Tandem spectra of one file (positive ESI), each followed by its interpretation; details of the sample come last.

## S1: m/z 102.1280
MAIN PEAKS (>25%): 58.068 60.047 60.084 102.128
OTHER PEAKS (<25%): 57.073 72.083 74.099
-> Tentative composition C6H16N+. Some main peaks are unassigned, so the spectrum may be mixed. Retention time: 11.4 min.

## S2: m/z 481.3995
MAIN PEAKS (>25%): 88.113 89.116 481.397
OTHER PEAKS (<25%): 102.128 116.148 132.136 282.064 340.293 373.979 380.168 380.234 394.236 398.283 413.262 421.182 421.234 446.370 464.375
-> Small ions: 102.128 C6H16N+, 88.113 C5H14N+. Retention time: 11.1 min.

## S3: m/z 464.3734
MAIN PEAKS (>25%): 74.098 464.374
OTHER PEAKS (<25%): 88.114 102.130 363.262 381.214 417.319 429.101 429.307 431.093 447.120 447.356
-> Composition C28H50NO4+; not identified further. A better scan would help confirm this. Retention time: 11.3 min.

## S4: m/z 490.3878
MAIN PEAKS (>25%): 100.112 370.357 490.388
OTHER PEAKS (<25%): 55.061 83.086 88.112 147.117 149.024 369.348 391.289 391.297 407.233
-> Ion C30H52NO4+, likely [M+H]+ of C30H51NO4; structure open. Likely class: Steroids and steroid derivatives. A better scan would help confirm this. Retention time: 11.1 min.
Peak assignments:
  490.388 precursor
  100.112 C6H14N+
  88.112 C5H14N+
  83.086 C6H11+

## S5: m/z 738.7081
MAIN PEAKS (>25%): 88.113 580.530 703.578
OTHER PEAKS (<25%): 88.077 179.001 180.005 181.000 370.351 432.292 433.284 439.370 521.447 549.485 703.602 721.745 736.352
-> Tentative composition C50H92NO2+. A better scan would help confirm this. Retention time: 10.9 min.

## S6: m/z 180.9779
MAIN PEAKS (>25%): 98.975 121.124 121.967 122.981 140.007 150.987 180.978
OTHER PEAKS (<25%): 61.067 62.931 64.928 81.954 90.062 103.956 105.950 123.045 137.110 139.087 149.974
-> Reads as inorganic or metal-containing ion. Retention time: 11.2 min.

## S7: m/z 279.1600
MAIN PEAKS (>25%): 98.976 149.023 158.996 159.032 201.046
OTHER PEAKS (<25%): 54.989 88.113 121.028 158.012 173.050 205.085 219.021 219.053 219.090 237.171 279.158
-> Likely calcium adduct ion: CaC10H27N2O4+. Retention time: 11.2 min.

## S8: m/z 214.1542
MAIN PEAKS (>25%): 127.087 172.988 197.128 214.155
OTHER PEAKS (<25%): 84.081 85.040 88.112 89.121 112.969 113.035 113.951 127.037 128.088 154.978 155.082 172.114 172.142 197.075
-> Ion C10H20N3O2+, likely [M+H]+ of C10H19N3O2; structure open. Retention time: 11.3 min.
Peak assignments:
  214.155 precursor
  197.128 C10H17N2O2+
  155.082 C7H11N2O2+
  127.087 C6H11N2O+
  113.035 C4H5N2O2+
  88.112 C5H14N+
  85.040 C3H5N2O+

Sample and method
Organism or sample type: Homo sapiens
Treatment: rest
Method: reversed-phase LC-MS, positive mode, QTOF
Clinical group: healthy control
Material: plasma
Dataset: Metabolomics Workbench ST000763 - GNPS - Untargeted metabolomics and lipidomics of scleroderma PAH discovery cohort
